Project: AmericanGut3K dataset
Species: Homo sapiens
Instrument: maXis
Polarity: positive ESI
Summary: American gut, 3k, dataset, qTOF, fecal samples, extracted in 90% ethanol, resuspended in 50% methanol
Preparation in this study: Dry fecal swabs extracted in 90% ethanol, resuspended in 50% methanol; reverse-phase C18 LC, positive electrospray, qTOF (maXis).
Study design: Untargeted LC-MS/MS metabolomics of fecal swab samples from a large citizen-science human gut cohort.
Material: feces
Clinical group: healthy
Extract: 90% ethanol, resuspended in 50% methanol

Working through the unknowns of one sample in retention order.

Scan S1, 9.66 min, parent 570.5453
Mz=95.085, intensity=30, label=C7H11+;
Mz=121.104, intensity=20;
Mz=123.117, intensity=28, label=C9H15+;
Mz=156.137, intensity=22;
Mz=254.282, intensity=31, label=C17H36N+;
Mz=266.285, intensity=116, label=C18H36N+;
Mz=267.288, intensity=32;
Mz=268.297, intensity=24;
Mz=280.300, intensity=54, label=C19H38N+;
Mz=284.293, intensity=128, label=C18H38NO+;
Mz=285.294, intensity=33;
Mz=286.289, intensity=29;
Mz=298.312, intensity=98, label=C19H40NO+;
Mz=299.319, intensity=23;
Mz=302.308, intensity=44;
Mz=322.281, intensity=19;
Mz=326.312, intensity=34;
Mz=485.360, intensity=22;
Mz=534.521, intensity=98, label=C35H68NO2+ loss of 2 H2O;
Mz=535.489, intensity=20;
Mz=535.528, intensity=60;
Mz=552.445, intensity=24;
Mz=552.534, intensity=384, label=C35H70NO3+ loss of H2O;
Mz=553.542, intensity=227;
Mz=554.548, intensity=50;
Mz=568.413, intensity=27;
Mz=568.560, intensity=25;
Mz=570.545, intensity=999, label=precursor
Annotation: A weak lead: Cer 35:0;O3, C35H71NO4, [M+H]+.

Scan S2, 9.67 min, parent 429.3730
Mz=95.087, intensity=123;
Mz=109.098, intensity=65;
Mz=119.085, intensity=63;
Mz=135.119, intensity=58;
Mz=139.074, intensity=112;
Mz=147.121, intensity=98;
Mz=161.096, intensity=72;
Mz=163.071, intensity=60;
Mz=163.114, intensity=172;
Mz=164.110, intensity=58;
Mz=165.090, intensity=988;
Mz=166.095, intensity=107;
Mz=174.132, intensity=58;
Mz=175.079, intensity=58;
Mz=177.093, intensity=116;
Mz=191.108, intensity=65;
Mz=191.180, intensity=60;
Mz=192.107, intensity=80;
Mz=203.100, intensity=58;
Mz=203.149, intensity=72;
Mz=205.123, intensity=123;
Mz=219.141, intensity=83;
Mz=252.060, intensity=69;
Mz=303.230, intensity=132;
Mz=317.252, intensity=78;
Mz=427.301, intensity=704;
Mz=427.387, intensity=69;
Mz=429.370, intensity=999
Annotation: Composition C29H49O2+; not identified further.

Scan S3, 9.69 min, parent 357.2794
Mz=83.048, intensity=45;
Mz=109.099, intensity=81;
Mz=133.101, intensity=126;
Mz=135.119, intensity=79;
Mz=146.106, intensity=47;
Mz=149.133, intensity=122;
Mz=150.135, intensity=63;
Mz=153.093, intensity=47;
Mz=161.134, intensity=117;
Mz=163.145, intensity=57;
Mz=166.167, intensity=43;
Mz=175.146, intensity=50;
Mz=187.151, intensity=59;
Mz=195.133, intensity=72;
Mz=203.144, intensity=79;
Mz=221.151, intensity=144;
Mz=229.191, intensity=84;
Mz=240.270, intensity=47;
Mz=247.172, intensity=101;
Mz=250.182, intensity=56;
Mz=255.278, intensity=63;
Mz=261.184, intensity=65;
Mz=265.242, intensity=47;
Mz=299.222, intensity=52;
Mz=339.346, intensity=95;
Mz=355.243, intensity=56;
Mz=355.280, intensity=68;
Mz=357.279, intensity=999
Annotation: Composition C24H37O2+; not identified further.

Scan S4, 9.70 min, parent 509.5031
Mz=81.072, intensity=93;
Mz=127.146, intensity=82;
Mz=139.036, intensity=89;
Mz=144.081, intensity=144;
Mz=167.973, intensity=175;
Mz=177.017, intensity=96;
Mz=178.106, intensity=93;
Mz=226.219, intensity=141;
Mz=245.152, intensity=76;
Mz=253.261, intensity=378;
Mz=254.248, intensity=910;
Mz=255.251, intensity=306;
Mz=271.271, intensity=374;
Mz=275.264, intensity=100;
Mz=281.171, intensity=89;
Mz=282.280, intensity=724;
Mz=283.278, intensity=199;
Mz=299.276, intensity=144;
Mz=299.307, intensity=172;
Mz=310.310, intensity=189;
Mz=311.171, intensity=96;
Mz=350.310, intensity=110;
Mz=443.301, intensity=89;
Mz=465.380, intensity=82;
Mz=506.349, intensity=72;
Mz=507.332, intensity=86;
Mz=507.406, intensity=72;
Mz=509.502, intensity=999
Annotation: Ion formula probably C32H65N2O2+. This scan alone may not settle the call.

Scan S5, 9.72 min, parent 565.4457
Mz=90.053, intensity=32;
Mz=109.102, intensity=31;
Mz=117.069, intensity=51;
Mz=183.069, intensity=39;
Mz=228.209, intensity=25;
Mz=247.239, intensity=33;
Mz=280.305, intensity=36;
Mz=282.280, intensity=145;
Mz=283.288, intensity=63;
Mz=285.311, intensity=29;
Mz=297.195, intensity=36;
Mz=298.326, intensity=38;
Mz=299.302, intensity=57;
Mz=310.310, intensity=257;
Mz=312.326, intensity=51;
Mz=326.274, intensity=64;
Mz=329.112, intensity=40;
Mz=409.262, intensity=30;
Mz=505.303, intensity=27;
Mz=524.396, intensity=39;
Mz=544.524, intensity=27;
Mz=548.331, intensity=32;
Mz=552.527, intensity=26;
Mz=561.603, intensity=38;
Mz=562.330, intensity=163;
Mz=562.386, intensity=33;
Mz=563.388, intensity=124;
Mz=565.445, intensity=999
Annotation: Ion formula probably C32H62NaO6+. This ion alone may not settle the call.

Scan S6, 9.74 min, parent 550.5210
Mz=79.054, intensity=41, label=C6H7+;
Mz=87.048, intensity=43;
Mz=105.072, intensity=50;
Mz=122.094, intensity=64;
Mz=149.126, intensity=47;
Mz=157.121, intensity=36;
Mz=168.073, intensity=38;
Mz=256.262, intensity=261, label=C16H34NO+;
Mz=259.242, intensity=56, label=C19H31+;
Mz=262.250, intensity=46;
Mz=276.270, intensity=693, label=C19H34N+;
Mz=277.271, intensity=157;
Mz=278.278, intensity=46;
Mz=282.285, intensity=41;
Mz=294.277, intensity=57, label=C19H36NO+;
Mz=345.702, intensity=36;
Mz=348.131, intensity=56;
Mz=431.302, intensity=38;
Mz=469.537, intensity=40;
Mz=479.329, intensity=205;
Mz=480.327, intensity=56;
Mz=509.397, intensity=38;
Mz=532.506, intensity=999, label=C35H66NO2+ loss of H2O;
Mz=533.512, intensity=322;
Mz=534.499, intensity=40;
Mz=548.013, intensity=36;
Mz=548.260, intensity=38;
Mz=548.503, intensity=379
Annotation: Probably Cer 35:2;O2, C35H67NO3, as [M+H]+.

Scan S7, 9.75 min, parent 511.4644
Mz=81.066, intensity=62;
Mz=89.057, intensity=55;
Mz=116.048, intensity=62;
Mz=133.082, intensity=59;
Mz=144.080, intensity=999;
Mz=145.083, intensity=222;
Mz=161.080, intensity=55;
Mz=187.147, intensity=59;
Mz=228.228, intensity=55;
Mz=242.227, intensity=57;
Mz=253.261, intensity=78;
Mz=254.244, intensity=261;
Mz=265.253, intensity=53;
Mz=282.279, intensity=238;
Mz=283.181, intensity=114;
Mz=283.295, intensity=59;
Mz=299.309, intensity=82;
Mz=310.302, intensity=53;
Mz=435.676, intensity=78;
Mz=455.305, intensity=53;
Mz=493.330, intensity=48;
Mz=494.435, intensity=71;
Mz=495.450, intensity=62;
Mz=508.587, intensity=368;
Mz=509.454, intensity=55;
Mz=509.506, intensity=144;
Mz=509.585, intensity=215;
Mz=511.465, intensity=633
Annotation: Composition C34H59N2O+; not identified further. This scan alone may not settle the call.

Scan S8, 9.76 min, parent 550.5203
Mz=81.071, intensity=63, label=C6H9+;
Mz=96.085, intensity=114;
Mz=108.083, intensity=91;
Mz=120.089, intensity=75;
Mz=147.085, intensity=58;
Mz=200.123, intensity=61;
Mz=217.198, intensity=79;
Mz=240.258, intensity=58;
Mz=255.235, intensity=95;
Mz=259.241, intensity=61, label=C19H31+;
Mz=264.277, intensity=56;
Mz=276.189, intensity=58;
Mz=276.268, intensity=603, label=C19H34N+;
Mz=277.249, intensity=79;
Mz=277.283, intensity=79;
Mz=294.277, intensity=128, label=C19H36NO+;
Mz=303.955, intensity=79;
Mz=328.979, intensity=56;
Mz=473.364, intensity=79;
Mz=479.340, intensity=121;
Mz=514.508, intensity=98;
Mz=532.509, intensity=999, label=C35H66NO2+ loss of H2O;
Mz=533.513, intensity=387;
Mz=534.521, intensity=158;
Mz=535.520, intensity=130;
Mz=548.263, intensity=77;
Mz=548.298, intensity=61;
Mz=548.499, intensity=126
Annotation: Probably Cer 35:2;O2, C35H67NO3, as [M+H]+.

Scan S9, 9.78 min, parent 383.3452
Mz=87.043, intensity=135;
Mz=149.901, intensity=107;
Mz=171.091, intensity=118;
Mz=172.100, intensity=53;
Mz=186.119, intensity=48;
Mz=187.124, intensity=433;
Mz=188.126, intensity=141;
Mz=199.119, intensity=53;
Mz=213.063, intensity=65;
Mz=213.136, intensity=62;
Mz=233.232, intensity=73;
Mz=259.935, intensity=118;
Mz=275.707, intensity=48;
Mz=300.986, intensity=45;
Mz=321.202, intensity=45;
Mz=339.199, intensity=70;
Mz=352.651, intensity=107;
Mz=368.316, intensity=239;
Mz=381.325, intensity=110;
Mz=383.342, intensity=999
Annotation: Small ions: 171.091 C11H11N2+, 87.043 C4H7O2+. Formula: undetermined. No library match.

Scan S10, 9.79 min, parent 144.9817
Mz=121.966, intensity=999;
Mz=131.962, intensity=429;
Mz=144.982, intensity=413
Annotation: Reads as inorganic or metal-containing ion.

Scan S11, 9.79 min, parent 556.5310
Mz=87.045, intensity=99, label=C4H7O2+;
Mz=119.089, intensity=61;
Mz=170.121, intensity=59;
Mz=198.189, intensity=59;
Mz=221.150, intensity=59;
Mz=232.194, intensity=54;
Mz=254.283, intensity=66, label=C17H36N+;
Mz=266.284, intensity=289, label=C18H36N+;
Mz=267.293, intensity=126;
Mz=272.258, intensity=81, label=C16H34NO2+;
Mz=284.294, intensity=295, label=C18H38NO+;
Mz=285.299, intensity=137;
Mz=302.300, intensity=86;
Mz=356.063, intensity=56;
Mz=379.274, intensity=77;
Mz=520.518, intensity=196;
Mz=536.442, intensity=86;
Mz=538.519, intensity=999, label=C34H68NO3+ loss of H2O;
Mz=539.526, intensity=492;
Mz=540.526, intensity=171;
Mz=553.358, intensity=207;
Mz=553.556, intensity=54;
Mz=554.415, intensity=61;
Mz=554.440, intensity=66;
Mz=554.475, intensity=77;
Mz=554.845, intensity=57;
Mz=554.902, intensity=63;
Mz=556.531, intensity=857, label=precursor
Annotation: A weak lead: Cer 34:0;O3, C34H69NO4, [M+H]+.

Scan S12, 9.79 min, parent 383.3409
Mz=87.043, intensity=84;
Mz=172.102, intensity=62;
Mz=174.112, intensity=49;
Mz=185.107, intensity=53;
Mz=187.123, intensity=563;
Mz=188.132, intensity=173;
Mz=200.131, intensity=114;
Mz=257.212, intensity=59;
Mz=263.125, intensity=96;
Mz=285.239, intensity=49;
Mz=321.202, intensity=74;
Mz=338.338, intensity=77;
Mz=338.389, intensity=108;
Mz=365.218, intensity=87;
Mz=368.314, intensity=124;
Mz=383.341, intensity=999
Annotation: Ion formula probably C26H43N2+. This scan alone may not settle the call.

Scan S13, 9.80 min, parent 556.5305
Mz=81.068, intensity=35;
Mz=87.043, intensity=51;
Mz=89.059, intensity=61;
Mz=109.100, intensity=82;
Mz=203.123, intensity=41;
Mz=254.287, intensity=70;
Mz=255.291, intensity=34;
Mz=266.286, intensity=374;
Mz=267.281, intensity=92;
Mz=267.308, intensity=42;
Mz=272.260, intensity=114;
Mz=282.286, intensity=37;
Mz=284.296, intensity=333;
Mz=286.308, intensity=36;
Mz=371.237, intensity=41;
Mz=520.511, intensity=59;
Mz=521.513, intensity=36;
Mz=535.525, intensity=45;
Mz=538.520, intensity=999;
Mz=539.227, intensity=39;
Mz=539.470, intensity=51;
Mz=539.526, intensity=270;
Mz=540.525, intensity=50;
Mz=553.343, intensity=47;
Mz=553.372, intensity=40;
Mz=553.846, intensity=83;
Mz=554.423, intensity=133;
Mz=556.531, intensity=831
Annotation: Composition C34H70NO4+; not identified further. This scan alone may not settle the call.

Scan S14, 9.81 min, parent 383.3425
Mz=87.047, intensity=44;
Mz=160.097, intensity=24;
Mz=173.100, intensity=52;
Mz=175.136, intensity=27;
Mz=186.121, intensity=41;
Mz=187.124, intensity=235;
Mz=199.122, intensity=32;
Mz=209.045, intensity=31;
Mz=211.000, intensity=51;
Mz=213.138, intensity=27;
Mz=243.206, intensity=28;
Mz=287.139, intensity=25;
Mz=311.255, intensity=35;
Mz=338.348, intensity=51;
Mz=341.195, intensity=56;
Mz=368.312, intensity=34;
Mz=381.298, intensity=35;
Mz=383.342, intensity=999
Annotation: Ion formula probably C26H43N2+. This scan alone may not settle the call.

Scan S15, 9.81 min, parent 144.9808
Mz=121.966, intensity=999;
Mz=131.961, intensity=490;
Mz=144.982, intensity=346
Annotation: Reads as inorganic or metal-containing ion.

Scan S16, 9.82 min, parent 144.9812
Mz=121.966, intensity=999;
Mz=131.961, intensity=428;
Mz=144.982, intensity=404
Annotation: Reads as inorganic or metal-containing ion.

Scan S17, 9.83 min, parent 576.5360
Mz=91.056, intensity=65;
Mz=94.064, intensity=74, label=C6H8N+;
Mz=96.082, intensity=67;
Mz=97.099, intensity=74;
Mz=150.131, intensity=69;
Mz=200.122, intensity=71;
Mz=259.237, intensity=69;
Mz=261.159, intensity=89;
Mz=264.266, intensity=76;
Mz=274.162, intensity=65;
Mz=276.267, intensity=999, label=C19H34N+;
Mz=277.272, intensity=156;
Mz=282.275, intensity=63;
Mz=283.289, intensity=89;
Mz=294.279, intensity=190, label=C19H36NO+;
Mz=378.338, intensity=91, label=C24H44NO2+;
Mz=526.515, intensity=89;
Mz=528.802, intensity=65;
Mz=540.507, intensity=110;
Mz=541.515, intensity=117;
Mz=542.518, intensity=80;
Mz=558.520, intensity=815, label=C37H68NO2+ loss of H2O;
Mz=559.460, intensity=87;
Mz=559.526, intensity=614;
Mz=560.533, intensity=91;
Mz=563.419, intensity=74;
Mz=573.362, intensity=156;
Mz=574.365, intensity=91
Annotation: Ion C37H70NO3+, likely [M+H]+ of C37H69NO3; structure open. This scan alone may not settle the call.

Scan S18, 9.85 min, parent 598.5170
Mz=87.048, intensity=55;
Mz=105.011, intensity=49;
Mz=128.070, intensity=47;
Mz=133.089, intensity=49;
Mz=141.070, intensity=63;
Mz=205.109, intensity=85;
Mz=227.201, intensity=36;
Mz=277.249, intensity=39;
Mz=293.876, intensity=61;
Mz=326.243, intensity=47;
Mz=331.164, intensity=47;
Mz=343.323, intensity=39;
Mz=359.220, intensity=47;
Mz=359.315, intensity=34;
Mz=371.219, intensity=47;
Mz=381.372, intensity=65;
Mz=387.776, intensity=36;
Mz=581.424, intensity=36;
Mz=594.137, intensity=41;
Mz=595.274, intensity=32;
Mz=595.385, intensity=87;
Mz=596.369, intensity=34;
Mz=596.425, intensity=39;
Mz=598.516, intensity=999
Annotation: Composition C37H69NNaO3+; not identified further. This ion alone may not settle the call.

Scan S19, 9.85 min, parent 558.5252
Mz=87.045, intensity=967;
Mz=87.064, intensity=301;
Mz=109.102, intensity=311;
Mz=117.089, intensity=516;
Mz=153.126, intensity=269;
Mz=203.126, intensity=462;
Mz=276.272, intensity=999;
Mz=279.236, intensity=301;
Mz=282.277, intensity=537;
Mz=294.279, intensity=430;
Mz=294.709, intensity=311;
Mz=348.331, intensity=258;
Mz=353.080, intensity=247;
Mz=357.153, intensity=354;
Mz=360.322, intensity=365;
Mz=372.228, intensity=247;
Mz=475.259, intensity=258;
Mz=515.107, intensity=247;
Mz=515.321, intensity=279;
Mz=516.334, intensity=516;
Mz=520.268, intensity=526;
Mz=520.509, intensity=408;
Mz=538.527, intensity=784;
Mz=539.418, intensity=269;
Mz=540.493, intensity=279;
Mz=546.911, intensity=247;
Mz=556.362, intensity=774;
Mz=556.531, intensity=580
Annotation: Composition C37H68NO2+; not identified further. This ion alone may not settle the call. Much of the strong signal is not assigned to this ion.
